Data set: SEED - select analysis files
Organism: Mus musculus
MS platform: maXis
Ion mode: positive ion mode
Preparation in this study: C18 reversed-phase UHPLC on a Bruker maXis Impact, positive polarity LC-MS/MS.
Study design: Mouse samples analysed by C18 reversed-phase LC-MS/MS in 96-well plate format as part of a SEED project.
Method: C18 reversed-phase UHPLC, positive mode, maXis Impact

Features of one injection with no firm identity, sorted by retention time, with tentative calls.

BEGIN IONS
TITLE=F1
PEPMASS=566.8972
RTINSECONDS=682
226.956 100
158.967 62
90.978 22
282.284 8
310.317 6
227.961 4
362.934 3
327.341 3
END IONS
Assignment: Reads as inorganic or metal-containing ion. (p = 0.80)

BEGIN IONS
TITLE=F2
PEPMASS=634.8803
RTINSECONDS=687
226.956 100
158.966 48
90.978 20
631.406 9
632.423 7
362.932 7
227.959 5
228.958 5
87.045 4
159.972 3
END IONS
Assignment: Reads as inorganic or metal-containing ion. (p = 0.80)

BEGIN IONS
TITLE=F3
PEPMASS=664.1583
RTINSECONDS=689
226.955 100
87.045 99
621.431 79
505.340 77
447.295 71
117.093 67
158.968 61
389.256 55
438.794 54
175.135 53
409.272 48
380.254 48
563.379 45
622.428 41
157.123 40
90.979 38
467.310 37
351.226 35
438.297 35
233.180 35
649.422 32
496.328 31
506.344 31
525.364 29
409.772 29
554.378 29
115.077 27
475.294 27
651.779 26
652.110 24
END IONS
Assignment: Fragments with one fitting formula: 115.077 C6H11O2+, 87.045 C4H7O2+. No formula scored well. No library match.

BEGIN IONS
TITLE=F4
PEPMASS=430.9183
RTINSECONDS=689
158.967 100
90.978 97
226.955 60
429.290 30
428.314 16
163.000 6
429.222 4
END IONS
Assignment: Reads as salt cluster ion (C6H6O12Na7+). (p = 0.84)

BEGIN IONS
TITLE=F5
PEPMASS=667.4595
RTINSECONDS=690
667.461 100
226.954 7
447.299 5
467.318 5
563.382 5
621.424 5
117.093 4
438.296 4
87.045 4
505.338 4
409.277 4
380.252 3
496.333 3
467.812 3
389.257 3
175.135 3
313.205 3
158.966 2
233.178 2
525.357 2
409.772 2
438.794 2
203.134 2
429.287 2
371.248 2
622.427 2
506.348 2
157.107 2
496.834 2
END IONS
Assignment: Fragments with one fitting formula: 117.093 C6H13O2+, 87.045 C4H7O2+. No formula scored well. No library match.

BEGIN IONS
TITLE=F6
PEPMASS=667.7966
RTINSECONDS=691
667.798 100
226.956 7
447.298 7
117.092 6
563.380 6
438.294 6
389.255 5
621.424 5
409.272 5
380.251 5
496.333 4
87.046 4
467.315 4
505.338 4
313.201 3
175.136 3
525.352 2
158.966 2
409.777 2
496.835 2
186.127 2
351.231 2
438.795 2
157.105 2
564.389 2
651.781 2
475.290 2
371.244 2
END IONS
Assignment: Reads as inorganic or metal-containing ion. A better scan would help confirm this. (p = 0.78)

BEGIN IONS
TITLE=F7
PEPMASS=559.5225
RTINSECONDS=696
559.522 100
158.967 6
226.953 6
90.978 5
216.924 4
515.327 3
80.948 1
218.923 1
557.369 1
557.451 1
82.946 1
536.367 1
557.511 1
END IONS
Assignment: Ion formula C34H68N2NaO2+; adduct and structure open. Another ion of the same compound would help confirm this.

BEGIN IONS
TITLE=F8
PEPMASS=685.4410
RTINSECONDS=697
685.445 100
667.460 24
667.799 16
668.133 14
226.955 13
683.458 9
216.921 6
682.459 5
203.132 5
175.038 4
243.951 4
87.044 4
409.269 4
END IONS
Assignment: Best ion formula, uncertain: C42H63NaO4P+. Another ion of the same compound would help confirm this.

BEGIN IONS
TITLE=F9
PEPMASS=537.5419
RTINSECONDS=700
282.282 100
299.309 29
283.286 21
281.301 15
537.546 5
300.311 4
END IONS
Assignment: Tentatively N-[2-(hexadecanoylamino)ethyl]hexadecanamide, CCCCCCCCCCCCCCCC(=O)NCCNC(=O)CCCCCCCCCCCCCCC or a related isomer (C34H68N2O2, [M+H]+). Likely class: Fatty Acyls. (p = 0.68).
Candidates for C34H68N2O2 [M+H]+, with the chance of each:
- N-[2-(hexadecanoylamino)ethyl]hexadecanamide, CCCCCCCCCCCCCCCC(=O)NCCNC(=O)CCCCCCCCCCCCCCC, p=0.68
- something else, p=0.32
Peaks:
- 282.282 C18H36NO+
- 299.309 C18H39N2O+

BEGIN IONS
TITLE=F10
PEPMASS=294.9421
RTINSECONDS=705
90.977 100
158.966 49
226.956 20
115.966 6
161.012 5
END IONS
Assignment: Reads as inorganic or metal-containing ion. (p = 0.80)

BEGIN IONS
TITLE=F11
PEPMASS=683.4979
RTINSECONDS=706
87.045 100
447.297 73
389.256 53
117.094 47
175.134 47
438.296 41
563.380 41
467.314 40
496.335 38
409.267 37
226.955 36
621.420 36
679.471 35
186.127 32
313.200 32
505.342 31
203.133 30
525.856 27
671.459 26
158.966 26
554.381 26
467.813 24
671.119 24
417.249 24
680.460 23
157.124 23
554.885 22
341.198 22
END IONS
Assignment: Fragments with one fitting formula: 157.124 C9H17O2+, 87.045 C4H7O2+. No formula scored well. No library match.

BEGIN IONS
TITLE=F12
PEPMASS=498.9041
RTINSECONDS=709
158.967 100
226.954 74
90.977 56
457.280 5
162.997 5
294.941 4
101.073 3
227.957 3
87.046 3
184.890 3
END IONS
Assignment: Reads as salt cluster ion (C7H3O10F6Na6+). (p = 0.96)

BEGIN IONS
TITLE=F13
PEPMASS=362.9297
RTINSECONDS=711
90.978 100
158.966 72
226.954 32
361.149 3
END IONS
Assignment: Reads as inorganic or metal-containing ion. (p = 0.80)

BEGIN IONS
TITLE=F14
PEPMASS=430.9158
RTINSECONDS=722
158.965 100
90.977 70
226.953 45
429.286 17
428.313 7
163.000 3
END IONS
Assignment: Reads as salt cluster ion (C6H6O12Na7+). (p = 0.84)

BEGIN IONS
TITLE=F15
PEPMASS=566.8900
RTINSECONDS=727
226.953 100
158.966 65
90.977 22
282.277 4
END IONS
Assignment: Reads as inorganic or metal-containing ion. (p = 0.80)

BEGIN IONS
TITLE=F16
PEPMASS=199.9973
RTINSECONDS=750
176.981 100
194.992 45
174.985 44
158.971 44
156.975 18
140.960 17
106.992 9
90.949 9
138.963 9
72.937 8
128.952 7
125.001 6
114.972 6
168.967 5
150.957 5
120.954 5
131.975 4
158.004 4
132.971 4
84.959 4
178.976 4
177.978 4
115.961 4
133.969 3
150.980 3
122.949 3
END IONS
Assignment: Reads as inorganic or metal-containing ion. (p = 0.80)
